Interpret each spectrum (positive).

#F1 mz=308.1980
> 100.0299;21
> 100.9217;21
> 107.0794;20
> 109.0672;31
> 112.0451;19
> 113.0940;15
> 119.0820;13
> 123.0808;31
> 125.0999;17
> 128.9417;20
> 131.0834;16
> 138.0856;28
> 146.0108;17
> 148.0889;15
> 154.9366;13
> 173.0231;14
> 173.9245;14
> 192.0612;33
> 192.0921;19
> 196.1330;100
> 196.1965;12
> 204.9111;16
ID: Small ions: 119.0820 C4H11N2O2+. No confident formula. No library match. Retention 8.7 min.

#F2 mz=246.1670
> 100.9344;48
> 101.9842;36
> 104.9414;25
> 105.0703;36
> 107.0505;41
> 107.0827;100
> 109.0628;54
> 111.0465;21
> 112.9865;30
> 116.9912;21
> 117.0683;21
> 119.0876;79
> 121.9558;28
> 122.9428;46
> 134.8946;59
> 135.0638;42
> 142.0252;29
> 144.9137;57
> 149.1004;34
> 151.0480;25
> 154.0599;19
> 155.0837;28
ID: No confident formula. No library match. Retention 8.2 min.

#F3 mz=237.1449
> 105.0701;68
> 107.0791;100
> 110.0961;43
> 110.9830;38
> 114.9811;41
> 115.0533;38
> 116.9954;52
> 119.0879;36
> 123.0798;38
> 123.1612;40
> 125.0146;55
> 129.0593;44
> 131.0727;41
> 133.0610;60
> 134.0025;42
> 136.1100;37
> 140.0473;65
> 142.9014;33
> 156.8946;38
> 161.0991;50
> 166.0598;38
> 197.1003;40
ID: No confident formula. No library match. Retention 8.8 min.

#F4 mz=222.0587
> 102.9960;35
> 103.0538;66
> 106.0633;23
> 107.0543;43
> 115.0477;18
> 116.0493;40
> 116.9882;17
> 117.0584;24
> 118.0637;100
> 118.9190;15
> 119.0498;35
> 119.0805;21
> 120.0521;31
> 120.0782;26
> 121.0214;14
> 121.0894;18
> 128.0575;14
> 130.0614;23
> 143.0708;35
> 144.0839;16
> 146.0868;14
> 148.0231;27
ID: Ion formula C11H12NO2S+; adduct and structure open. A better scan would help confirm this. Some main peaks are unassigned, so the spectrum may be mixed. Retention 8.6 min.

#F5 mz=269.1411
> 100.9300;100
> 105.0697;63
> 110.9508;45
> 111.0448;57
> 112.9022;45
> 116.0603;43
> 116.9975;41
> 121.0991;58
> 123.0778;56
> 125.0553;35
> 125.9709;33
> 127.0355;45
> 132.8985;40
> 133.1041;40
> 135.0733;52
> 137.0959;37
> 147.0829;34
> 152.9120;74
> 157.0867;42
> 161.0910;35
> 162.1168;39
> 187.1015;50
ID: The ion at 135.0733 would be the monomer if this is a proton-bound dimer. Small ions: 137.0959 C9H13O+, 105.0697 C8H9+. No confident formula. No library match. Retention 8.7 min.

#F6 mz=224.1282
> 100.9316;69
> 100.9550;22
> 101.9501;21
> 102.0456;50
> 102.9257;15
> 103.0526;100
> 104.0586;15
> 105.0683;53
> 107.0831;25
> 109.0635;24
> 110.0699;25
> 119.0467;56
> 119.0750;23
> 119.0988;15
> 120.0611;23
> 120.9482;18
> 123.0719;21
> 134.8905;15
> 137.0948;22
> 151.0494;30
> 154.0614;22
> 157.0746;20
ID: Tentative composition C12H18NO3+. Some main peaks are unassigned, so the spectrum may be mixed. Retention 8.4 min.

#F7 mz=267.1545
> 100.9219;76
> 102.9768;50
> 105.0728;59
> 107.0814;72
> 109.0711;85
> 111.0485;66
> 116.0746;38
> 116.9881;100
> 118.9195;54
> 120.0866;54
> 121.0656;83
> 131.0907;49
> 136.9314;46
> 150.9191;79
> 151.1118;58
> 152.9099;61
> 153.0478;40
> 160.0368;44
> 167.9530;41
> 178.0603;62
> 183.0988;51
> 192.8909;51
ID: Small ions: 151.1118 C10H15O+, 107.0814 C3H11N2O2+. No confident formula. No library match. Retention 8.6 min.

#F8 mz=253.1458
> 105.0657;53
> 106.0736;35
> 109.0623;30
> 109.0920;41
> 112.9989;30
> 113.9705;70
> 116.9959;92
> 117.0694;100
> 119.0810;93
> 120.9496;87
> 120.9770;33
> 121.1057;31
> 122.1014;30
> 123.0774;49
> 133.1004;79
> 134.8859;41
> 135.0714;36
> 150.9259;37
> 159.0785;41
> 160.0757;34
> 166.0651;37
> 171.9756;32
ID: No confident formula. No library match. Retention 8.3 min.

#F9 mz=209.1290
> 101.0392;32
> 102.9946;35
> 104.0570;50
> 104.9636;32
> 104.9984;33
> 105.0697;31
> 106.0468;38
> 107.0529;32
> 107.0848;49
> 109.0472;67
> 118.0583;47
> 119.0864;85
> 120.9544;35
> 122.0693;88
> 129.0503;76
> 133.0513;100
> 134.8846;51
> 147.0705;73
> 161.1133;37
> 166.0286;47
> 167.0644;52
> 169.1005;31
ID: Small ions: 105.0697 C8H9+. No confident formula. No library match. Retention 8.4 min.

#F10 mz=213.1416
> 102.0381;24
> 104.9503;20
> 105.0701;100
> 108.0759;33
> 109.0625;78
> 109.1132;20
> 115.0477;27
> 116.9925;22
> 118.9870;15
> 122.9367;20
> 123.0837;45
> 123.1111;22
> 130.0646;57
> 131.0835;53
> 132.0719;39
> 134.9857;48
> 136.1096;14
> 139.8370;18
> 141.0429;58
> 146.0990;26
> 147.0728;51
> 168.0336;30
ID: No confident formula. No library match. Retention 8.5 min.

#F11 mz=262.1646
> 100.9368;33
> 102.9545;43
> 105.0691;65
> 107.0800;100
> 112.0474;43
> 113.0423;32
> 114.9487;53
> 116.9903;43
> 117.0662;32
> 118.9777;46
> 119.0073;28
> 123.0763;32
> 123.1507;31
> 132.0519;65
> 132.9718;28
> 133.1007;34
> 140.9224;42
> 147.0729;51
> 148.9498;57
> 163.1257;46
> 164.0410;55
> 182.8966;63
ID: No confident formula. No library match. Retention 8.3 min.

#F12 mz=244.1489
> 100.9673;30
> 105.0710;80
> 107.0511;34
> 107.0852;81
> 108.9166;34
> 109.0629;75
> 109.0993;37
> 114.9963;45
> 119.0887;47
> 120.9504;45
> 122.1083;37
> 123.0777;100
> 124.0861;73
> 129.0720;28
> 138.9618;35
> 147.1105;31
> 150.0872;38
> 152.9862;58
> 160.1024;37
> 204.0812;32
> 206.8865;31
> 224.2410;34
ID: Small ions: 107.0852 C8H11+. No confident formula. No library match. Retention 8.6 min.

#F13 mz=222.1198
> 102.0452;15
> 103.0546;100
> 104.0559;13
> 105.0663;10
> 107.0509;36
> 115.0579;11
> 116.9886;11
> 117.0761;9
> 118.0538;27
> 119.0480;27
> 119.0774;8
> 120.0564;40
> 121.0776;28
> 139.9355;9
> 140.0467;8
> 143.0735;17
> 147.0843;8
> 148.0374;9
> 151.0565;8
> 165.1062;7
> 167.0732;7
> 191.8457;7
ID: Small ions: 105.0663 C3H9N2O2+. No confident formula. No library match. Retention 8.5 min.

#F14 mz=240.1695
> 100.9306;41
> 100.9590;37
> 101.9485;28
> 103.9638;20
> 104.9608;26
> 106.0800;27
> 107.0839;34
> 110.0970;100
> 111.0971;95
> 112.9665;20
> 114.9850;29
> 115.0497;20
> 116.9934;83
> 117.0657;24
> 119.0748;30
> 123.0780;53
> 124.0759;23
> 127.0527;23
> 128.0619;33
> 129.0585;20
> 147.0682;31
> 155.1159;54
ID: Small ions: 124.0759 C7H10NO+, 117.0657 C4H9N2O2+, 110.0970 C7H12N+. No confident formula. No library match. Retention 8.6 min.

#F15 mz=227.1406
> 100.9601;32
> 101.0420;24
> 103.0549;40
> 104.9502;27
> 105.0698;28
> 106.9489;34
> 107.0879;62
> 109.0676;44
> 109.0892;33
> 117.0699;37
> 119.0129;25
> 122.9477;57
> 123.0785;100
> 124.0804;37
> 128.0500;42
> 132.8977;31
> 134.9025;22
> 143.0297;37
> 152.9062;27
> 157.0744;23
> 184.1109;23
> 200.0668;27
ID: Small ions: 117.0699 C9H9+, 105.0698 C8H9+. No confident formula. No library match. Retention 8.6 min.

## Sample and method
Listed for the study as a whole: rat, mouse
Acquired on: 6530 QTOF/MS
Preparation in this study: Plasma samples from orally dosed animals analysed by LC-MS/MS on an Agilent 6530 QTOF.
This injection: time: 2 h; material: plasma
Dataset: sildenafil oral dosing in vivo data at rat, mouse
